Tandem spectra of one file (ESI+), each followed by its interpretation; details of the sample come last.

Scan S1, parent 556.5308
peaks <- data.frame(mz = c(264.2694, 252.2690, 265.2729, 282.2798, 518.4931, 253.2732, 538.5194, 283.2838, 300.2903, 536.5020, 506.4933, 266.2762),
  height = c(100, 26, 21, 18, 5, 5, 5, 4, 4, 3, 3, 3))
A weak lead: Cer 34:0;O3, C34H69NO4, [M+H]+. Eluted at 618 s.
Assigned peaks: 252.2690 C17H34N+ | 264.2694 C18H34N+ | 282.2798 C18H36NO+ | 538.5194 C34H68NO3+ (H2O lost)

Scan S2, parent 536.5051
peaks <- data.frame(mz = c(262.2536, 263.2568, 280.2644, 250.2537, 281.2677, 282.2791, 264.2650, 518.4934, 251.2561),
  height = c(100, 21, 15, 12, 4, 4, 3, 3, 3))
A weak lead: Cer 34:2;O2, C34H65NO3, [M+H]+. Eluted at 612 s.
Assigned peaks: 250.2537 C17H32N+ | 262.2536 C18H32N+ | 280.2644 C18H34NO+

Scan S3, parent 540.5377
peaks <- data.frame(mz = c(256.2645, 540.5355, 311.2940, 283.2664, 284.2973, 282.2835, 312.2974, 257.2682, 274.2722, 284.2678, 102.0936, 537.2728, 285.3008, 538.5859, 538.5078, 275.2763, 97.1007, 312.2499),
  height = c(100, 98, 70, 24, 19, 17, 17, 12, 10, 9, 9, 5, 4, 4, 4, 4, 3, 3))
Candidate ion formulas, none certain: C34H70NO3+ (score 0.45, explains 32%). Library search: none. Eluted at 560 s.

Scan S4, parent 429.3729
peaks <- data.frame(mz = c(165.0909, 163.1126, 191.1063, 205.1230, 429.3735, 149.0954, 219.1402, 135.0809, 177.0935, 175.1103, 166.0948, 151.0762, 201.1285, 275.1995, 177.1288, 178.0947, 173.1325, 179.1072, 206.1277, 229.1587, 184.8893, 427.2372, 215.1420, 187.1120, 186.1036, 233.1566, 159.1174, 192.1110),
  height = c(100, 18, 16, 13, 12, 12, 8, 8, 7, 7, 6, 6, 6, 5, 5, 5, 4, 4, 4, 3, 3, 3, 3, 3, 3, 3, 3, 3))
C29H49O2+; most likely C29H48O2 as [M+H]+. No structure assigned. Likely class: Prenol lipids. Eluted at 592 s.
Candidates for C29H48O2 [M+H]+, with the chance of each: C=C(C)CCCC(C)CCCC(C)CCCC1(C)CCc2c(C)c(O)c(C)c(C)c2O1, p=30% | C=C(C)C(CCC(C)CCCC(C)C)CCC1(C)CCc2c(C)c(O)c(C)c(C)c2O1, p=3% | not listed, p=67%
Assigned peaks: 135.0809 C9H11O+ | 149.0954 C10H13O+ | 151.0762 C9H11O2+ | 163.1126 C11H15O+ | 165.0909 C10H13O2+ | 191.1063 C12H15O2+ | 201.1285 C14H17O+ | 205.1230 C13H17O2+ | 275.1995 C18H27O2+ | 429.3735 C29H49O2+ (precursor)

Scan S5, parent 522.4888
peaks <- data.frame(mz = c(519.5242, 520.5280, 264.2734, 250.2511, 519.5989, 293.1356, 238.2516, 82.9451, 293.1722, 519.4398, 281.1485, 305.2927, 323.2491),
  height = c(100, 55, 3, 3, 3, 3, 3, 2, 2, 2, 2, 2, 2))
Tentative composition C33H64NO3+. Some main peaks are unassigned, so the spectrum may be mixed. Eluted at 604 s.

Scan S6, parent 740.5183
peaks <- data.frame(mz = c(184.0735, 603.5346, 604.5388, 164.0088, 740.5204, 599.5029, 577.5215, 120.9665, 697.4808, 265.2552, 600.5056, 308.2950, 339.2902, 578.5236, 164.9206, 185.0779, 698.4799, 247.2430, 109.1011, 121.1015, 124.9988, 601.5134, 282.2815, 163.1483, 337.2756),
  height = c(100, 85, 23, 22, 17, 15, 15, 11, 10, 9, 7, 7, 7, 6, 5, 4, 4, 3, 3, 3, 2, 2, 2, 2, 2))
Tentative composition C39H76NNaO8P+. Likely class: Glycerophospholipids. Another ion of the same compound would help confirm this. Eluted at 560 s.
Assigned peaks: 164.0088 C2H8NNaO4P+ | 308.2950 C20H38NO+ | 339.2902 C21H39O3+ | 577.5215 C37H69O4+ | 599.5029 C37H68NaO4+ | 603.5346 C37H72NaO4+ | 697.4808 C37H71NaO8P+ (C2H5N lost)

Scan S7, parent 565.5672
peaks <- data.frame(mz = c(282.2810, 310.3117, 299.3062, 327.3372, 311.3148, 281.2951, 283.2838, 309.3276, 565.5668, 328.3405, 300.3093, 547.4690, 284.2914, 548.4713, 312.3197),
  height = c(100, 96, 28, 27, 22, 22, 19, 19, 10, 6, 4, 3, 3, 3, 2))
[M+H]+ of C36H72N2O2; probably N-[2-(hexadecanoylamino)ethyl]octadecanamide, CCCCCCCCCCCCCCCCCC(=O)NCCNC(=O)CCCCCCCCCCCCCCC or a near isomer. Likely class: Fatty Acyls. Eluted at 582 s.
Candidates for C36H72N2O2 [M+H]+, with the chance of each: N-[2-(hexadecanoylamino)ethyl]octadecanamide, CCCCCCCCCCCCCCCCCC(=O)NCCNC(=O)CCCCCCCCCCCCCCC, p=73% | not listed, p=27%
Assigned peaks: 281.2951 C18H37N2+ | 282.2810 C18H36NO+ | 299.3062 C18H39N2O+ | 309.3276 C20H41N2+ | 310.3117 C20H40NO+ | 327.3372 C20H43N2O+ | 565.5668 C36H73N2O2+ (precursor)

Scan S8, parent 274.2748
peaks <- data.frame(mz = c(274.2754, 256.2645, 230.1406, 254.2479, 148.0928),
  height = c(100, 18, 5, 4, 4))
C16H36NO2+; most likely C16H35NO2 as [M+H]+. No structure assigned. Eluted at 599 s.
Assigned peaks: 256.2645 C16H34NO+ (H2O lost) | 274.2754 C16H36NO2+ (precursor)

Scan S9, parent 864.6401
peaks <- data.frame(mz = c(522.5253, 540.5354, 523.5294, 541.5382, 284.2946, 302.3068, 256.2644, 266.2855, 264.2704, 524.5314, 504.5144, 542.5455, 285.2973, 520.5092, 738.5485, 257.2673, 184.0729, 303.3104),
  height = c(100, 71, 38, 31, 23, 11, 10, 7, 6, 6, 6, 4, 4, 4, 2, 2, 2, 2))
A weak lead: Hex2Cer 34:0;O2, C46H89NO13, [M+H]+. Eluted at 576 s.
Assigned peaks: 256.2644 C16H34NO+ | 266.2855 C18H36N+ | 284.2946 C18H38NO+ | 302.3068 C18H40NO2+ | 504.5144 C34H66NO+ | 522.5253 C34H68NO2+ | 540.5354 C34H70NO3+

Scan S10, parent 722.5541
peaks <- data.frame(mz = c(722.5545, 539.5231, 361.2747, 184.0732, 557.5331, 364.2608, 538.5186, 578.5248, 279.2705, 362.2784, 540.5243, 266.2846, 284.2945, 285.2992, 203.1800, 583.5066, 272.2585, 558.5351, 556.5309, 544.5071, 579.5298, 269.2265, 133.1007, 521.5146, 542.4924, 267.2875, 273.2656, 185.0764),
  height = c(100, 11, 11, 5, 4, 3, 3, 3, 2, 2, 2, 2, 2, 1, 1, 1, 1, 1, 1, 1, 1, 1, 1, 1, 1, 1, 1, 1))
Small ions: 133.1007 C10H13+. Formula: undetermined. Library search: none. Eluted at 588 s.

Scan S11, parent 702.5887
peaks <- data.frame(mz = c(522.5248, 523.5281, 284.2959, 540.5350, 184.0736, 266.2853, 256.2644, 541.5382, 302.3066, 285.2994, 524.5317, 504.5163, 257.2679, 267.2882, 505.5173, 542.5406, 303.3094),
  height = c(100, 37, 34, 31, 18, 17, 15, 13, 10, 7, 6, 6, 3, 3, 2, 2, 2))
A weak lead: HexCer 34:0;O2, C40H79NO8, [M+H]+. Eluted at 598 s.
Assigned peaks: 184.0736 C9H12O4+• | 256.2644 C16H34NO+ | 266.2853 C18H36N+ | 284.2959 C18H38NO+ | 302.3066 C18H40NO2+ | 504.5163 C34H66NO+ | 522.5248 C34H68NO2+ | 540.5350 C34H70NO3+

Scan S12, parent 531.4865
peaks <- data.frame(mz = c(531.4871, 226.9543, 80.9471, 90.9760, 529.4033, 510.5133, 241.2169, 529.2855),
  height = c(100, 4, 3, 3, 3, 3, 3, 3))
Composition C32H64N2NaO2+; not identified further. Another ion of the same compound would help confirm this. Eluted at 638 s.

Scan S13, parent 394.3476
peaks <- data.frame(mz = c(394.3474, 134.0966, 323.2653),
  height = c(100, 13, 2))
Tentatively DODPA, CC(C)(C)CC(C)(C)c1ccc(Nc2ccc(C(C)(C)CC(C)(C)C)cc2)cc1 (C28H43N, [M+H]+). Likely class: Benzene and substituted derivatives. Eluted at 588 s.
Candidates for C28H43N [M+H]+, with the chance of each: DODPA, CC(C)(C)CC(C)(C)c1ccc(Nc2ccc(C(C)(C)CC(C)(C)C)cc2)cc1, p=53% | CCCCCC(C)(C)c1ccc(Nc2ccc(C(C)(C)CCCCC)cc2)cc1, p=8% | CCC(C)(C)C(C)(C)c1ccc(Nc2ccc(C(C)(C)C(C)(C)CC)cc2)cc1, p=6% | not listed, p=33%
Assigned peaks: 134.0966 C9H12N+ | 394.3474 C28H44N+ (precursor)

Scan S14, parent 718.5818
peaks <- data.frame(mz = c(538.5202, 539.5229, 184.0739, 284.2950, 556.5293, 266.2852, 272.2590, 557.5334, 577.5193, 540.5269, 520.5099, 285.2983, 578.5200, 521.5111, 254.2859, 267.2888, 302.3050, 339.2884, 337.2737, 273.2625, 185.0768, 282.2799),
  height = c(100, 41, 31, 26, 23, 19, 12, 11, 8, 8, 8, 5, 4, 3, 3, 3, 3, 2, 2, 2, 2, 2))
Mass differences fit C6H10O5 to 556.5293, C6H12O6 to 538.5202. Formula: undetermined. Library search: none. Eluted at 589 s.

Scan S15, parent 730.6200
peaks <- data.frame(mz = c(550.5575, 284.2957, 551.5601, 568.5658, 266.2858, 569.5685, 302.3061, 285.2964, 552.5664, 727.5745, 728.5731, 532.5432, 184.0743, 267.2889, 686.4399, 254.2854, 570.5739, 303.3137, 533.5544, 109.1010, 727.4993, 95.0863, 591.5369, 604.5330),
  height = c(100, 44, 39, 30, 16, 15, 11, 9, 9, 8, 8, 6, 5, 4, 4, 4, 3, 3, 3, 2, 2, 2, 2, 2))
Probably HexCer 36:0;O2, C42H83NO8, as [M+H]+. Eluted at 635 s.
Assigned peaks: 266.2858 C18H36N+ | 284.2957 C18H38NO+ | 302.3061 C18H40NO2+ | 532.5432 C36H70NO+ | 550.5575 C36H72NO2+ | 568.5658 C36H74NO3+ | 569.5685 C40H73O+

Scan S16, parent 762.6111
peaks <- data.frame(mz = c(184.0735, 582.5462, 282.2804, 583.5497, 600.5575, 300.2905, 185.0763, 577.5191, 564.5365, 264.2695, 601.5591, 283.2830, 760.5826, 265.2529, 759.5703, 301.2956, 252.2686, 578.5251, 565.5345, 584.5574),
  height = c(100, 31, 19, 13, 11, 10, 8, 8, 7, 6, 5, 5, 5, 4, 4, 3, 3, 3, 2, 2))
Mass differences fit C6H10O5 to 600.5575, C6H12O6 to 582.5462. Formula: undetermined. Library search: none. Eluted at 591 s.

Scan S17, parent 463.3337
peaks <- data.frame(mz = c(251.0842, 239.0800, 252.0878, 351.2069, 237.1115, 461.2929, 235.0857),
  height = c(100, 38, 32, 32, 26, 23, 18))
Tentatively 1,4-bis(octylamino)anthracene-9,10-dione, CCCCCCCCNc1ccc(NCCCCCCCC)c2c1C(=O)c1ccccc1C2=O or a related isomer (C30H42N2O2, [M+H]+). Likely class: Anthracenes. Eluted at 613 s.
Candidates for C30H42N2O2 [M+H]+, with the chance of each: 1,4-bis(2-ethylhexylamino)anthracene-9,10-dione, CCCCC(CC)CNc1ccc(NCC(CC)CCCC)c2c1C(=O)c1ccccc1C2=O, p=30% | 1,4-bis(octylamino)anthracene-9,10-dione, CCCCCCCCNc1ccc(NCCCCCCCC)c2c1C(=O)c1ccccc1C2=O, p=15% | not listed, p=55%
Assigned peaks: 235.0857 C15H11N2O+ | 251.0842 C20H11+ | 351.2069 C22H27N2O2+

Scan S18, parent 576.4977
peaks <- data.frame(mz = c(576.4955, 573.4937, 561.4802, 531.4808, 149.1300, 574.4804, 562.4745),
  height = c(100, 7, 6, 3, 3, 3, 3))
Composition C34H67NNaO4+; not identified further. Another ion of the same compound would help confirm this. Eluted at 621 s.

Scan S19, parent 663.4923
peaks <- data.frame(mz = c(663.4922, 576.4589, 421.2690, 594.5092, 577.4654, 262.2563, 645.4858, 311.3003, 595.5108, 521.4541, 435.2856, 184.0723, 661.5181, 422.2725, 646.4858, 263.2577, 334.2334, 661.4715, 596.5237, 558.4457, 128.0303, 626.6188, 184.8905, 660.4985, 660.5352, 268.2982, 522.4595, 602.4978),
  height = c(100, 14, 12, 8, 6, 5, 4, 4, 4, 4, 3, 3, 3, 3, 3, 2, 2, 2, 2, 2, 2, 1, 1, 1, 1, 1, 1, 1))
Tentatively Topostin D (D640), CCCCCCCCCCCCCC(CC(=O)NCC(=O)NC(CO)C(=O)O)OC(=O)CCCCCCCCCCCC(C)C or a related isomer (C36H68N2O7, [M+Na]+). Likely class: Carboxylic acids and derivatives. Eluted at 597 s.
Candidates for C36H68N2O7 [M+Na]+, with the chance of each: CC(C)CCCCCCCCCCCC(=O)OC(CCCCCCCCCCC(C)C)CC(=O)NCC(=O)NC(CO)C(=O)O, p=30% | CC(C)CCCCCCCCCCCC(CC(=O)NCC(=O)NC(CO)C(=O)O)OC(=O)CCCCCCCCCCC(C)C (in silico), p=7% | Topostin D (D640), CCCCCCCCCCCCCC(CC(=O)NCC(=O)NC(CO)C(=O)O)OC(=O)CCCCCCCCCCCC(C)C, p=5% | NAGlySer 15:0/16:0, CCCCCCCCCCCCCCC(=O)OC(CCCCCCCC)CCCCCCC(=O)NCC(=O)NC(CO)C(=O)O, p=5% | not listed, p=53%
Assigned peaks: 268.2982 C18H38N+ | 334.2334 C18H33NNaO3+ | 421.2690 C21H38N2NaO5+ | 435.2856 C22H40N2NaO5+ | 594.5092 C36H68NO5+ (NNaO2 lost) | 646.4858 C36H67N2NaO6+• | 663.4922 C36H68N2NaO7+ (precursor)

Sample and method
Species: Homo sapiens
MS platform: maXis
Extract: methanol
Time: time point 1
Material: saliva
Treatment: before tooth brushing
Study: SEED - Saliva Metabolomics
Keywords: SEED, Saliva
